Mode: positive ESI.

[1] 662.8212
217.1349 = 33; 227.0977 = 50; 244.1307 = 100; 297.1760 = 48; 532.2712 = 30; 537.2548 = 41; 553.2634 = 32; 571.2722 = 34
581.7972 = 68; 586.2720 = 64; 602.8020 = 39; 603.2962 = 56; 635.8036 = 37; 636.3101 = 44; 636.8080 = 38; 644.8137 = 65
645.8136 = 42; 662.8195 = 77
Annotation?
Mass differences fit H2O to 644.8137, C2H4O2 to 602.8020. Eluted at 182 s.

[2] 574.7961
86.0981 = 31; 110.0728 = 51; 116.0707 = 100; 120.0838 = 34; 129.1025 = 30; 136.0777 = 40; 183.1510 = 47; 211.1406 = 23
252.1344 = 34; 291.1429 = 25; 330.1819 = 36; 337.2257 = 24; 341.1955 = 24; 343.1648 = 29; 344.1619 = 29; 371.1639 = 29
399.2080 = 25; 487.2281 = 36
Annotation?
By mass alone: 116.0707 C5H10NO2+. Eluted at 182 s.

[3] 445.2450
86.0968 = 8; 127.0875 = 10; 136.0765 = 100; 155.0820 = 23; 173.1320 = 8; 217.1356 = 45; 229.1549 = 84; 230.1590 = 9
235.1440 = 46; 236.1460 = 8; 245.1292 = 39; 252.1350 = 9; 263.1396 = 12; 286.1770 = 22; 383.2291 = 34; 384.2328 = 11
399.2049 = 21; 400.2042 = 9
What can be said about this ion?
Mass differences fit C2H6O to 399.2049. By mass alone: 136.0765 C8H10NO+, 127.0875 C6H11N2O+, 86.0968 C5H12N+. Possible markers: 136.0765 (tyrosine immonium). Eluted at 186 s.

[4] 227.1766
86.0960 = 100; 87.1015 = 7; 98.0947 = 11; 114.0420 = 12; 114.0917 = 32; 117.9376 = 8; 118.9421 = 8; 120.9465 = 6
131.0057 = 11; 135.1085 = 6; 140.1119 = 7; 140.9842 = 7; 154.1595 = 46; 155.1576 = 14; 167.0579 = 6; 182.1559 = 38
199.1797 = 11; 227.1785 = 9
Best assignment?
Composition C12H23N2O2+; not identified further. Class: Carboxylic acids and derivatives. This scan alone may not settle the call. Confidence 0.96. Eluted at 190 s.
Assigned peaks: 86.0960 C5H12N+ | 114.0917 C6H12NO+ | 154.1595 C10H20N+ (C2H3NO2 lost) | 182.1559 C11H20NO+ (CH3NO lost) | 227.1785 precursor

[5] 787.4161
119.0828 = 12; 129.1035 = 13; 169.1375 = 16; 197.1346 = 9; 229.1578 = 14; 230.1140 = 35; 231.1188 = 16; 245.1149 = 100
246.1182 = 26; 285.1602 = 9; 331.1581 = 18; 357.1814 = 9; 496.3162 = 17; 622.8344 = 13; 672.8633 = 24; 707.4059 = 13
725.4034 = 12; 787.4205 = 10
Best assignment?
By mass alone: 129.1035 C6H13N2O+. Eluted at 190 s.

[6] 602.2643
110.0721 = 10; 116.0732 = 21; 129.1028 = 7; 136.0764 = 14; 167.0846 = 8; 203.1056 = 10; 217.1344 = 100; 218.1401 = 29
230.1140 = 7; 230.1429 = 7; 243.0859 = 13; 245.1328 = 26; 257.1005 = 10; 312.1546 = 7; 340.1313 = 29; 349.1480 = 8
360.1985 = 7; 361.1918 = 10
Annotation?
C29H40N5O7S+; most likely C29H39N5O7S as [M+H]+. No structure assigned. This scan alone may not settle the call. Confidence 0.91. Eluted at 190 s.
Candidates for C29H39N5O7S [M+H]+, with the chance of each: CSCCC(NC(=O)C1CCC(=O)N1)C(=O)N1CCCC1C(=O)NC(Cc1ccccc1)C(=O)N1CCCC1C(=O)O (in silico) (0.20) | other (0.80)
Assigned peaks: 110.0721 C5H8N3+ | 129.1028 C6H13N2O+ | 136.0764 C8H10NO+ | 217.1344 C13H17N2O+ | 230.1140 C9H16N3O4+ | 243.0859 C15H15OS+ | 257.1005 C16H17OS+

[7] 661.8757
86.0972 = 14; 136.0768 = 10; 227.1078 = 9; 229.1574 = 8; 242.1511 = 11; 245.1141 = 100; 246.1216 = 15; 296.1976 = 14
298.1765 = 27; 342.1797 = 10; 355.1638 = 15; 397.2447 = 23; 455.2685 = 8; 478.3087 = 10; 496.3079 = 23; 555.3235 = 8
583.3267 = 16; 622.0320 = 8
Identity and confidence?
By mass alone: 136.0768 C8H10NO+, 86.0972 C5H12N+. Eluted at 191 s.

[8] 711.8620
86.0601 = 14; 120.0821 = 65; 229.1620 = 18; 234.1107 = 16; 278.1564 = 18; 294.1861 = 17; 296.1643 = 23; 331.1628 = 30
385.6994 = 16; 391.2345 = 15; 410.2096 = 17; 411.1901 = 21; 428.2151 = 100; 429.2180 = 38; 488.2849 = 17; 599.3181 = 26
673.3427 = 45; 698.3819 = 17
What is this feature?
By mass alone: 120.0821 C8H10N+, 86.0601 C4H8NO+. Possible markers: 120.0821 (phenylalanine immonium). Eluted at 193 s.

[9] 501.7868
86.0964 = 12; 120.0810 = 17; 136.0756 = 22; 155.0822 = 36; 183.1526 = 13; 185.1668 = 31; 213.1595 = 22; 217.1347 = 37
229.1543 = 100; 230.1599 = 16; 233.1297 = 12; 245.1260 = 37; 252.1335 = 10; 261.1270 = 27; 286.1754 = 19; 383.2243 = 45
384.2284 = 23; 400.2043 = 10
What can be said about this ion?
By mass alone: 120.0810 C8H10N+, 86.0964 C5H12N+. Possible markers: 120.0810 (phenylalanine immonium). Eluted at 198 s.

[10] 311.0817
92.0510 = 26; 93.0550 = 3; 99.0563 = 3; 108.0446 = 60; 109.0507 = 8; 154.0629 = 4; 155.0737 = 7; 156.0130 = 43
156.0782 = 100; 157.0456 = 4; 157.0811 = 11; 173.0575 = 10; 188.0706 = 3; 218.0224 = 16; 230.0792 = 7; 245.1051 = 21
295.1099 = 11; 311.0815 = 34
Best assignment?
Likely Sulfadimethoxine, COc1cc(NS(=O)(=O)c2ccc(N)cc2)nc(OC)n1 (C12H14N4O4S, [M+H]+). Class: Benzene and substituted derivatives. Confidence 0.78. Eluted at 200 s.
Candidates for C12H14N4O4S [M+H]+, with the chance of each: Sulfadimethoxine, COc1cc(NS(=O)(=O)c2ccc(N)cc2)nc(OC)n1 (0.78) | sulphamoprine, COc1cc(OC)nc(NS(=O)(=O)c2ccc(N)cc2)n1 (0.09) | Sulfadoxine, COc1ncnc(NS(=O)(=O)c2ccc(N)cc2)c1OC (0.05) | other (0.08)
Assigned peaks: 108.0446 C6H6NO+ | 156.0130 C6H6NO2S+ from *S(=O)(=O)c1ccc(N)cc1 | 156.0782 C6H10N3O2+ from *Nc1cc(OC)nc(OC)n1 | 173.0575 C6H9N2O4+ | 245.1051 C12H13N4O2+ (H2O2S lost) | 311.0815 precursor

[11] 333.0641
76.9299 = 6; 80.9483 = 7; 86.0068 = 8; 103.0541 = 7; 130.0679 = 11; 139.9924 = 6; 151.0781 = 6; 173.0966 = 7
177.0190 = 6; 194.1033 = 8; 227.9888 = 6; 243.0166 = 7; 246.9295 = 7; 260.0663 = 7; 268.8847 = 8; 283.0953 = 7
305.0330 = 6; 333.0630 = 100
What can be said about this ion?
Tentative composition C12H14N4NaO4S+. Another ion of the same compound would help confirm this. Eluted at 202 s.

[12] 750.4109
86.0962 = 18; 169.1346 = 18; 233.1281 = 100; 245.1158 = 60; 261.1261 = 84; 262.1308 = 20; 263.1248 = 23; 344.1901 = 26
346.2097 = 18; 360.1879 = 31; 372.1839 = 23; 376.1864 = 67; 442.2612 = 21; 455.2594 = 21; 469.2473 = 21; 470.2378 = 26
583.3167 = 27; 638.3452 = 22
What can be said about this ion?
By mass alone: 169.1346 C9H17N2O+, 86.0962 C5H12N+. Possible markers: 86.0962 (leucine or isoleucine immonium). Eluted at 207 s.

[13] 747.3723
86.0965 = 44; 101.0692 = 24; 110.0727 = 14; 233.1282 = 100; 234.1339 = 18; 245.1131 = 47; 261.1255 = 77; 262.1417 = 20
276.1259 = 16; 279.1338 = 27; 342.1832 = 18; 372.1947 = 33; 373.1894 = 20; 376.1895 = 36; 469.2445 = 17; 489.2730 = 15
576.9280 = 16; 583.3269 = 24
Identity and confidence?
C39H51N6O9+; most likely C39H50N6O9 as [M+H]+. No structure assigned. This scan alone may not settle the call. Confidence 0.76. Eluted at 207 s.
Assigned peaks: 86.0965 C5H12N+ | 110.0727 C5H8N3+ | 261.1255 C14H17N2O3+ | 262.1417 C10H20N3O5+ | 342.1832 C19H24N3O3+ | 372.1947 C20H26N3O4+ | 376.1895 C19H26N3O5+ | 489.2730 C25H37N4O6+

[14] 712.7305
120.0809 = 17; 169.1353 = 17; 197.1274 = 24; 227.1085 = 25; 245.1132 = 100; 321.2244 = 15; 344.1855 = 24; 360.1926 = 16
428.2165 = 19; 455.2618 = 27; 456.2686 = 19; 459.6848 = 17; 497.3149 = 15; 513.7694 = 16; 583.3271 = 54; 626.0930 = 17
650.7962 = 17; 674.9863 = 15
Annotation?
By mass alone: 169.1353 C9H17N2O+, 120.0809 C8H10N+. Possible markers: 120.0809 (phenylalanine immonium). Eluted at 208 s.

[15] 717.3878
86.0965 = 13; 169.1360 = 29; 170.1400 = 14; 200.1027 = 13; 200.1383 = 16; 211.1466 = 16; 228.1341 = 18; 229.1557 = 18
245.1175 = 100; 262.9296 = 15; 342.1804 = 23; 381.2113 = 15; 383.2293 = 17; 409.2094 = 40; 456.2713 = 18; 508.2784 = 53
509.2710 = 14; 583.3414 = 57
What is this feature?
By mass alone: 86.0965 C5H12N+. Eluted at 215 s.

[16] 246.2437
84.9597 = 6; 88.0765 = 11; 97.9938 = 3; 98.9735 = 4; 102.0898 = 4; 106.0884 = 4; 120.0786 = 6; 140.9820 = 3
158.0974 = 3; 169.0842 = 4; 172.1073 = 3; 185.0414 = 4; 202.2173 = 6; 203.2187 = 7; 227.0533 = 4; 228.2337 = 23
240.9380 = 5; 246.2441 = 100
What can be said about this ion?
Tentative composition C14H32NO2+. Eluted at 218 s.

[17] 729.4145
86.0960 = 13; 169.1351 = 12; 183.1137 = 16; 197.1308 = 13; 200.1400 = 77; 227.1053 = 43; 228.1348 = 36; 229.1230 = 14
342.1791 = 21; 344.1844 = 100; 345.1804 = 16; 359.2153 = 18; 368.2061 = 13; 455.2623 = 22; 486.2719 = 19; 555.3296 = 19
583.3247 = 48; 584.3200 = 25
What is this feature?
By mass alone: 169.1351 C9H17N2O+, 86.0960 C5H12N+. Eluted at 219 s.

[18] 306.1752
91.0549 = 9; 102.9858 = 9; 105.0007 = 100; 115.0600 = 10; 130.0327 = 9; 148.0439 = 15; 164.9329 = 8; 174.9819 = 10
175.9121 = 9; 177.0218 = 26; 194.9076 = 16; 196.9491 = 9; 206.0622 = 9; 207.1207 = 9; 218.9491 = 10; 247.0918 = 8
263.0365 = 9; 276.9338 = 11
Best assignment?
Tentative composition C14H28NO4S+. This scan alone may not settle the call. Confidence 0.65. Eluted at 233 s.
Assigned peaks: 91.0549 C7H7+ | 102.9858 C3H3O2S+ | 105.0007 C3H5O2S+ | 130.0327 C5H8NOS+ | 148.0439 C5H10NO2S+ | 177.0218 C6H9O4S+ | 207.1207 C13H19S+ (CH9NO4 lost)

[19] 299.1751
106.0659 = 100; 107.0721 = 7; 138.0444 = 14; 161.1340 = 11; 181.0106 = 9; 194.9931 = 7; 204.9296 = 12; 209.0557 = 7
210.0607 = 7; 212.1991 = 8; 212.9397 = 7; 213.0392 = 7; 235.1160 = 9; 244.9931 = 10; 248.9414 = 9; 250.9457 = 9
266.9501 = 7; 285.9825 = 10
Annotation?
Tentative composition C18H23N2O2+. Confidence 0.57. Eluted at 239 s.
Assigned peaks: 106.0659 C7H8N+ | 161.1340 C12H17+

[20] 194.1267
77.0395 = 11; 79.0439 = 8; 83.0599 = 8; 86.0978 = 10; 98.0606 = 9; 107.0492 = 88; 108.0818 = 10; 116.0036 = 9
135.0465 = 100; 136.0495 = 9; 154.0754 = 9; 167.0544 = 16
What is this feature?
By mass alone: 86.0978 C5H12N+, 83.0599 C4H7N2+. Eluted at 249 s.

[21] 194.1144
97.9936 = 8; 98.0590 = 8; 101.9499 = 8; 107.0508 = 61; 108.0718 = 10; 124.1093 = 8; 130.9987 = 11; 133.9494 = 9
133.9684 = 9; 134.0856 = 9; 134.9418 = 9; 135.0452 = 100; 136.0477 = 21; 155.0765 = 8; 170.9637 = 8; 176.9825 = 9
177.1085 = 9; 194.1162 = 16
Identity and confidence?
Not annotated. Eluted at 250 s.

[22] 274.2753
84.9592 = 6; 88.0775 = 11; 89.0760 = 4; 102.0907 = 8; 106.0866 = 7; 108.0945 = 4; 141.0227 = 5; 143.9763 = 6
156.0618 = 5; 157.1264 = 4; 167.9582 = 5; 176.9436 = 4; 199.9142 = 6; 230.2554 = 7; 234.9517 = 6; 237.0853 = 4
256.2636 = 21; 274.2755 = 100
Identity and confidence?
Tentative composition C16H36NO2+. Eluted at 261 s.

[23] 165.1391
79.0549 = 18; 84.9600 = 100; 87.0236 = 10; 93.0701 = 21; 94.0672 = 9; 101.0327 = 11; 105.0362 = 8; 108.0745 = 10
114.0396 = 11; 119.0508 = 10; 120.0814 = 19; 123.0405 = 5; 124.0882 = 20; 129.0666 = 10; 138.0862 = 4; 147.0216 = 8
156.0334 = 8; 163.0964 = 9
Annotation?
Mass differences fit C2H7N to 120.0814. By mass alone: 120.0814 C8H10N+, 93.0701 C7H9+, 79.0549 C6H7+. Possible markers: 120.0814 (phenylalanine immonium). Eluted at 266 s.

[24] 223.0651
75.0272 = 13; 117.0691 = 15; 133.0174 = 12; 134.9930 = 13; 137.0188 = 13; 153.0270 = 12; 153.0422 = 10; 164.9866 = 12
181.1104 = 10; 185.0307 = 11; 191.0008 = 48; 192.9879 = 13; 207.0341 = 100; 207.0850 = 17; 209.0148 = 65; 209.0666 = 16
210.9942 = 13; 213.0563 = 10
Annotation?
Tentative composition C9H19S3+. Some main peaks are unassigned, so the spectrum may be mixed. Eluted at 270 s.

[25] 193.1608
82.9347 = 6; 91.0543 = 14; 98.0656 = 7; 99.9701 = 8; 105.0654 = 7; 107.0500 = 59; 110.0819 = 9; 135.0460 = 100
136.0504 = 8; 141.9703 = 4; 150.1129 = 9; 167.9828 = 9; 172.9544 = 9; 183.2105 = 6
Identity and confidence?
By mass alone: 107.0500 C7H7O+. Eluted at 271 s.

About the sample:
Organism or sample type: Propionibacterium acidifaciens
Mass spectrometer: maXis
Sample: strain: Propionibacterium acidifaciens F0233; medium: reinforced clostridial medium with bile salts; extract: methanol; method: polar C18 reverse phase, positive ESI, maXis Q-ToF; material: bacterial culture; time: 72 h anaerobic incubation
Data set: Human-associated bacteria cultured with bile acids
